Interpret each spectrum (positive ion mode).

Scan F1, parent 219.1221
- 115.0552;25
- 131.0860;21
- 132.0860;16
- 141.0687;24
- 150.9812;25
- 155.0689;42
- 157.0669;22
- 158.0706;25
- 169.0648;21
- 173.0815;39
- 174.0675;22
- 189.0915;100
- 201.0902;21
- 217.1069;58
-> Ion formula C10H19O5+; adduct and structure open. This scan alone may not settle the call. Some main peaks are unassigned, so the spectrum may be mixed. tR 2.7 min.

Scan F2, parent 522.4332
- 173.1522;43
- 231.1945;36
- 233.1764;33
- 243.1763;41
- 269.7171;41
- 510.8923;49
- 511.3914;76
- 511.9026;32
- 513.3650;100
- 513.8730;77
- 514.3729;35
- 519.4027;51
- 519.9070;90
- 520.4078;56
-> Ion formula probably C28H60NO7+. This scan alone may not settle the call. tR 8.3 min.

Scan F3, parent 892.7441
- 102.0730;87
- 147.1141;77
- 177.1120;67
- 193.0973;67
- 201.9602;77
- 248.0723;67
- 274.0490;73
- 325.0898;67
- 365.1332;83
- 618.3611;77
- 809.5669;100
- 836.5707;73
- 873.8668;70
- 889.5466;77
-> Ion formula probably C57H98NO6+. tR 7.2 min.

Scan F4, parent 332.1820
- 105.0342;11 C7H5O+
- 106.0345;4
- 110.8408;2
- 129.9884;2
- 149.0592;100 C9H9O2+
- 149.0863;2
- 150.0630;11
- 174.0143;2
- 224.0583;2
- 312.2185;2
-> Ion formula probably C19H26NO4+. This scan alone may not settle the call. tR 9.7 min.

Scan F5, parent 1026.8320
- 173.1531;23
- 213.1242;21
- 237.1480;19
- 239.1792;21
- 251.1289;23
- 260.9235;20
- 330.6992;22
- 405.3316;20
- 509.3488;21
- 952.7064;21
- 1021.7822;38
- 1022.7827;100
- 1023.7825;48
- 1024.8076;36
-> Ion formula probably C56H116NO14+. Another ion of the same compound would help confirm this. tR 8.3 min.

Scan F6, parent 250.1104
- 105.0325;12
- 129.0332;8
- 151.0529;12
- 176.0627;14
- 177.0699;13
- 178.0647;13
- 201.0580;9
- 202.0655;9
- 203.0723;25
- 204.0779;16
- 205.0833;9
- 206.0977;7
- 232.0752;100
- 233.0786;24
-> Probably not a sample metabolite as such: calcium adduct ion, CaC12H20NO2+. tR 7.3 min.

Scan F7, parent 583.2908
- 105.0686;45 C8H9+
- 124.0804;54
- 133.0870;100
- 190.1181;91 C7H16N3O3+
- 205.7961;35
- 221.1374;59
- 226.1796;51 C13H24NO2+
- 337.0987;43 C22H13N2O2+
- 347.1750;38
- 399.2053;37
- 523.2092;41
- 580.3484;54
- 581.2787;37
- 581.3625;43
-> Ion formula probably C34H39N4O5+. tR 4.5 min.
Ranked candidates for C34H38N4O5 [M+H]+: 0.24 Avenciguat, CCOc1c(C(=O)O)cnn1-c1cccc(-c2cccc(C)c2OCc2ccc3c(c2C)CCN(C2CCOCC2)C3)n1 | 0.76 none of these

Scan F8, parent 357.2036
- 91.0509;3
- 105.0335;33 C7H5O+
- 119.0487;13 C8H7O+
- 132.0903;3
- 153.0547;3
- 160.1375;4
- 163.0752;100 C10H11O2+
- 164.0770;5
- 165.0760;3
- 177.0902;14 C11H13O2+
- 293.2433;3
- 336.2213;4
- 339.1685;3
- 355.2872;6
-> Ion formula probably C22H29O4+. This scan alone may not settle the call. tR 6.3 min.

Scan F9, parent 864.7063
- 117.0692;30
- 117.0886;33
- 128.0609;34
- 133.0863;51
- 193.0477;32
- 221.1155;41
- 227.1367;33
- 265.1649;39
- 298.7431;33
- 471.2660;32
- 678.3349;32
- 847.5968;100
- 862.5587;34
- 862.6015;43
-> Ion formula probably C55H94NO6+. tR 6.5 min.

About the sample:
Organism: Homo sapiens
Mass spectrometer: maXis
Preparation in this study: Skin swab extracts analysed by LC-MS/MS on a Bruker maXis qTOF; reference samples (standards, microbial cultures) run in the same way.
Sample: material: skin swab
Study: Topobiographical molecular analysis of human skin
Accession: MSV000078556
